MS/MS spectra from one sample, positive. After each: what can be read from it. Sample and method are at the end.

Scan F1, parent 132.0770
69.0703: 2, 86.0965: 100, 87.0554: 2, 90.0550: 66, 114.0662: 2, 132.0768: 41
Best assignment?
Ion formula C4H10N3O2+; adduct and structure open. tR 39 s.

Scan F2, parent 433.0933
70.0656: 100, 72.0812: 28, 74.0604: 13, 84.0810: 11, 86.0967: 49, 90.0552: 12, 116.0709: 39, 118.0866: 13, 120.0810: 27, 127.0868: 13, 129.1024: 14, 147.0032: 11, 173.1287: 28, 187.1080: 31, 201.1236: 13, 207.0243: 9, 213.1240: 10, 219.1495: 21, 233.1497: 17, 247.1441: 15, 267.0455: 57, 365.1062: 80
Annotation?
Low-mass fragments fit 173.1287 C8H17N2O2+, 129.1024 C6H13N2O+, 127.0868 C6H11N2O+, 120.0810 C8H10N+, 118.0866 C5H12NO2+, 116.0709 C5H10NO2+, 90.0552 C3H8NO2+, 86.0967 C5H12N+, 84.0810 C5H10N+, 74.0604 C3H8NO+, 72.0812 C4H10N+, 70.0656 C4H8N+. Commonly read as 120.0810 (phenylalanine immonium), 86.0967 (leucine or isoleucine immonium), 70.0656 (proline immonium), though other structures fit. tR 38 s.

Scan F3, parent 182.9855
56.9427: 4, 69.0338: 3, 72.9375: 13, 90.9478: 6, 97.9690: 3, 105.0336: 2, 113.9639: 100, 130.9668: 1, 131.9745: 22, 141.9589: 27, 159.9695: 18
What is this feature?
Likely inorganic or metal-containing ion. (p = 0.80). tR 36 s.

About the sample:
Instrument: Q Exactive
Extract: methanol-water 4:1
Material: Burger
Method: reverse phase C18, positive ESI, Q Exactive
Dataset: Burger ingredients common human diet
Tags: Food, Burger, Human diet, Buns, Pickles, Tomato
